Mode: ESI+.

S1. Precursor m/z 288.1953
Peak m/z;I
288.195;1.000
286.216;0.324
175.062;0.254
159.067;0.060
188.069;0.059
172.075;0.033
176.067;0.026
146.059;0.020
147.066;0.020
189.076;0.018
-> Composition C18H26NO2+; not identified further. tR 7.7 min.
Annotated peaks: 146.059: C9H8NO+ (loss of C9H18O); 159.067: C10H9NO+•; 172.075: C11H10NO+ (loss of C7H16O); 175.062: C10H9NO2+•; 188.069: C11H10NO2+ (loss of C7H16); 288.195: C18H26NO2+ (precursor)

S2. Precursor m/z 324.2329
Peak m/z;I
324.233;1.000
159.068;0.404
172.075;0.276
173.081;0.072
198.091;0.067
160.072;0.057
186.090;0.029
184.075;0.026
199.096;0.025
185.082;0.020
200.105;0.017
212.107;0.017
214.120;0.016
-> Ion formula probably C22H30NO+. tR 7.9 min.
Annotated peaks: 159.068: C10H9NO+•; 172.075: C11H10NO+ (loss of C11H20); 184.075: C12H10NO+ (loss of C10H20); 186.090: C12H12NO+ (loss of C10H18); 198.091: C13H12NO+ (loss of C9H18); 200.105: C13H14NO+ (loss of C9H16); 212.107: C14H14NO+ (loss of C8H16); 324.233: C22H30NO+ (precursor)

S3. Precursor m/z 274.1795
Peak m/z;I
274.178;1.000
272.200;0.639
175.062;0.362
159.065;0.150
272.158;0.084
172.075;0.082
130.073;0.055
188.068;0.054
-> Ion formula probably C17H24NO2+. This spectrum alone may not be enough to confirm it. tR 7.9 min.

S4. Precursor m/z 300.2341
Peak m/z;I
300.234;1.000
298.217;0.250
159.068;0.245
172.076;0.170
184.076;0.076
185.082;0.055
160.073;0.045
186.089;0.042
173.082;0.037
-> Tentative formulas, best first: C20H30NO+ 0.61. If right, neutral C20H29NO, [M+H]+. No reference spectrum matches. tR 8.1 min.

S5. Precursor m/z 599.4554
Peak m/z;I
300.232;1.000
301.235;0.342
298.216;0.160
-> Ion formula probably C40H59N2O2+. tR 8.2 min.
Annotated peaks: 298.216: C20H28NO+; 300.232: C20H30NO+

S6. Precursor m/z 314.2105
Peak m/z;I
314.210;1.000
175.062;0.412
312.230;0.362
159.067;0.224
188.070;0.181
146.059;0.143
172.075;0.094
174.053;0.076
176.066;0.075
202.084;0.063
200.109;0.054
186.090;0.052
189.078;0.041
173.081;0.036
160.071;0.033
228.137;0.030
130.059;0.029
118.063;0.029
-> Likely formula C20H27NO2 ([M+H]+, ion C20H28NO2+). tR 8.2 min.
Candidates for C20H27NO2 [M+H]+, with the chance of each: 1-hydroxy-2-[(Z)-undec-4-enyl]quinolin-4-one, CCCCCCC=CCCCc1cc(=O)c2ccccc2n1O, p=27%; 1-methoxy-3-methyl-2-[(E)-non-2-enyl]quinolin-4-one, CCCCCCC=CCc1c(C)c(=O)c2ccccc2n1OC, p=4%; not listed, p=69%
Annotated peaks: 146.059: C9H8NO+ (loss of C11H20O); 159.067: C10H9NO+•; 172.075: C11H10NO+ (loss of C9H18O); 175.062: C10H9NO2+•; 186.090: C12H12NO+ (loss of C8H16O); 188.070: C11H10NO2+ (loss of C9H18); 228.137: C15H18NO+ (loss of C5H10O); 314.210: C20H28NO2+ (precursor)

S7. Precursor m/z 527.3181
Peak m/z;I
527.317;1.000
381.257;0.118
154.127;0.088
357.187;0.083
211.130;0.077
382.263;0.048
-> Composition C26H48NaO9+; not identified further. Another ion of the same compound would help confirm this. tR 8.6 min.

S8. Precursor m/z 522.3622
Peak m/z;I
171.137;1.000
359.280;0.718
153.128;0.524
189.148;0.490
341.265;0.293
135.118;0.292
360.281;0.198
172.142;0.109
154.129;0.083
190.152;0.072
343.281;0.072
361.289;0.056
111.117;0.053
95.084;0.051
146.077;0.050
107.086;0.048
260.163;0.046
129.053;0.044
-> Likely formula C26H48O9 ([M+NH4]+, ion C26H52NO9+). Likely class: Fatty Acyls. tR 8.6 min.
Candidates for C26H48O9 [M+NH4]+, with the chance of each: Rha-C10-C10, CCCCCCCC(CC(=O)O)OC(=O)CC(CCCCCCC)OC1OC(C)C(O)C(O)C1O, p=30%; not listed, p=70%
Annotated peaks: 107.086: C8H11+; 111.117: C8H15+; 153.128: C10H17O+; 171.137: C10H19O2+; 189.148: C10H21O3+; 260.163: C16H22NO2+; 359.280: C20H39O5+ (loss of C6H13NO4)

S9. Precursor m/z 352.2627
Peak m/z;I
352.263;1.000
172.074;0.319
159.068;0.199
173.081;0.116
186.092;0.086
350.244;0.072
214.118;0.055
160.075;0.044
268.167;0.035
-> Tentatively 2-pentadeca-6,9-dienyl-1H-quinolin-4-one, CCCCCC=CCC=CCCCCCc1cc(=O)c2ccccc2[nH]1 or a related isomer (C24H33NO, [M+H]+). Likely class: Quinolines and derivatives. tR 8.7 min.
Candidates for C24H33NO [M+H]+, with the chance of each: 2-pentadeca-6,9-dienyl-1H-quinolin-4-one, CCCCCC=CCC=CCCCCCc1cc(=O)c2ccccc2[nH]1, p=56%; not listed, p=44%
Annotated peaks: 159.068: C10H9NO+•; 160.075: C10H10NO+ (loss of C14H24); 172.074: C11H10NO+ (loss of C13H24); 268.167: C18H22NO+ (loss of C6H12); 352.263: C24H34NO+ (precursor)

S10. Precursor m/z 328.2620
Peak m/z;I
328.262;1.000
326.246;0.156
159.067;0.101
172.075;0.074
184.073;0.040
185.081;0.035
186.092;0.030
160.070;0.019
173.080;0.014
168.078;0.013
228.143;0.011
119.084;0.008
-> Composition C22H34NO+; not identified further. tR 9.1 min.

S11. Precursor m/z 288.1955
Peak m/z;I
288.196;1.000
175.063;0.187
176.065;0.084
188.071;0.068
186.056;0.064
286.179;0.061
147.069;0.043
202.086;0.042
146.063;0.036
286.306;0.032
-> Composition C18H26NO2+; not identified further. tR 9.4 min.

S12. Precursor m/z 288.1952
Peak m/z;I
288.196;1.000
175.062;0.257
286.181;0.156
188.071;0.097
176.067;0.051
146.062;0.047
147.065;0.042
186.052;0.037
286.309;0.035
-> Composition C18H26NO2+; not identified further. tR 9.9 min.

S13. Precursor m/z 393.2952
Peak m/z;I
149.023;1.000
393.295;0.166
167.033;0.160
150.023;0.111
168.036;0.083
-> Likely formula C22H42O4 ([M+Na]+, ion C22H42NaO4+). tR 11.5 min.

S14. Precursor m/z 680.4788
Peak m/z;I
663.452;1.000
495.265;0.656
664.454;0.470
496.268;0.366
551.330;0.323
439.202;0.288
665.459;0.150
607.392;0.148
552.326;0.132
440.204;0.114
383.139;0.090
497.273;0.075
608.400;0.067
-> [M+NH4]+ of C42H63O4P, probably Tris(2,4-di-tert-butylphenyl)phosphate, CC(C)(C)c1ccc(OP(=O)(Oc2ccc(C(C)(C)C)cc2C(C)(C)C)Oc2ccc(C(C)(C)C)cc2C(C)(C)C)c(C(C)(C)C)c1. tR 12.4 min.
Candidates for C42H63O4P [M+NH4]+, with the chance of each: Tris(2,4-di-tert-butylphenyl)phosphate, CC(C)(C)c1ccc(OP(=O)(Oc2ccc(C(C)(C)C)cc2C(C)(C)C)Oc2ccc(C(C)(C)C)cc2C(C)(C)C)c(C(C)(C)C)c1, p=79%; not listed, p=21%
Annotated peaks: 383.139: C22H24O4P+; 439.202: C26H32O4P+; 495.265: C30H40O4P+ (loss of C12H27N); 551.330: C34H48O4P+ (loss of C8H19N); 552.326: C33H47NO4P+ (loss of C9H20); 607.392: C38H56O4P+ (loss of C4H11N); 663.452: C42H64O4P+ (loss of NH3)

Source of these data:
Organisms in the study include: Pseudomonas, Stenotrophomonas, Achromobacter
Instrument: maXis
Study design: Microbial isolates from cystic fibrosis lungs (Pseudomonas, Stenotrophomonas, Achromobacter) were profiled by LC-MS. Runs include cultures on different media, with no defined treatment comparison.
Run details: health: cystic fibrosis lung isolate; material: bacterial culture
Project: MicrobialIsolates CFlungs
